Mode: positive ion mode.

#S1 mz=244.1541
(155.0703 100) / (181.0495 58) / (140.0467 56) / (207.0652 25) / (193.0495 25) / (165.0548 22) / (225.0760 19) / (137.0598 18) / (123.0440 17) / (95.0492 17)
C12H22NO4+; most likely C12H18O4 as [M+NH4]+. No structure assigned. Estimated probability 0.77. RT = 84 s.
Peak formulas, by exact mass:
- 95.0492 C6H7O+
- 123.0440 C7H7O2+
- 140.0467 C7H8O3+•
- 155.0703 C8H11O3+ (loss of C4H11NO)

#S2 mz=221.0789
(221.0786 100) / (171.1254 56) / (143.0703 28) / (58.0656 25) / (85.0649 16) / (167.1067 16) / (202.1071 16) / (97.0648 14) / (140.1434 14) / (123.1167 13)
Best ion formula, uncertain: C10H14NaO4+. A better scan would help confirm this. RT = 84 s

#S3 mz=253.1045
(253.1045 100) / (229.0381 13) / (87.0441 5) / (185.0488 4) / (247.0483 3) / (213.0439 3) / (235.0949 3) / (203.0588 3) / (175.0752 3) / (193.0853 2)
C11H18NaO5+; most likely C11H18O5 as [M+Na]+. No structure assigned. RT = 85 s

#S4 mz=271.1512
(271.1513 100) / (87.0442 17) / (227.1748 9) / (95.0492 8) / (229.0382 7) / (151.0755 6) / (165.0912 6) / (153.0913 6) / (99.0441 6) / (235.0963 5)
By mass alone: 87.0442 C4H7O2+. Formula: undetermined. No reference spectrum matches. RT = 86 s

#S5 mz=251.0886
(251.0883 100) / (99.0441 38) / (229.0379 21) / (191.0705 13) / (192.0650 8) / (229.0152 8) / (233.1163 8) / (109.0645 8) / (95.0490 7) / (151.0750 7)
Best ion formula, uncertain: C11H16NaO5+. Estimated probability 0.71. RT = 86 s.
Peak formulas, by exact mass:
- 95.0490 C6H7O+
- 99.0441 C5H7O2+
- 109.0645 C7H9O+
- 151.0750 C9H11O2+
- 191.0705 C11H11O3+ (loss of H5NaO2)
- 251.0883 C11H16NaO5+ (precursor)

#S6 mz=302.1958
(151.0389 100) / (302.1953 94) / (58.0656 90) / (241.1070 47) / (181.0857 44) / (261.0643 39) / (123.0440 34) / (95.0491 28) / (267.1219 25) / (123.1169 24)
Best ion formula, uncertain: C15H28NO5+. A better scan would help confirm this. Estimated probability 0.71. RT = 87 s.
Peak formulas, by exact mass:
- 58.0656 C3H8N+
- 95.0491 C6H7O+
- 123.0440 C7H7O2+
- 123.1169 C9H15+
- 151.0389 C8H7O3+
- 302.1953 C15H28NO5+ (precursor)

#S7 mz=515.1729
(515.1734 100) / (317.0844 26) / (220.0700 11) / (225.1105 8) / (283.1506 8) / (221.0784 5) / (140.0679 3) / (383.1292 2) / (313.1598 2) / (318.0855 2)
Best ion formula, uncertain: C21H32NaO13+. A better scan would help confirm this. Estimated probability 0.66. RT = 87 s.
Peak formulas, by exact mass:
- 220.0700 C10H13NaO4+•
- 221.0784 C10H14NaO4+
- 225.1105 C10H18NaO4+
- 283.1506 C13H24NaO5+
- 317.0844 C11H18NaO9+
- 383.1292 C16H24NaO9+
- 515.1734 C21H32NaO13+ (precursor)

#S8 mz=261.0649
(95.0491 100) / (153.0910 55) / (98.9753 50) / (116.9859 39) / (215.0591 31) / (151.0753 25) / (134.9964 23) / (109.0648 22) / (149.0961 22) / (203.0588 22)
Likely calcium adduct ion: CaC9H17O6+. Estimated probability 0.55. RT = 87 s

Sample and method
Species: Homo sapiens
Mass spectrometer: Q Exactive
Study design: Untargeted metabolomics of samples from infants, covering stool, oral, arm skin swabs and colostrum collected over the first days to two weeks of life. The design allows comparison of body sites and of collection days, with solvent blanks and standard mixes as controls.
Run details: time: day 5; material: arm skin swab; method: C18 reverse phase, positive ESI, Q Exactive; extract: ethanol-water (9:1)
Accession: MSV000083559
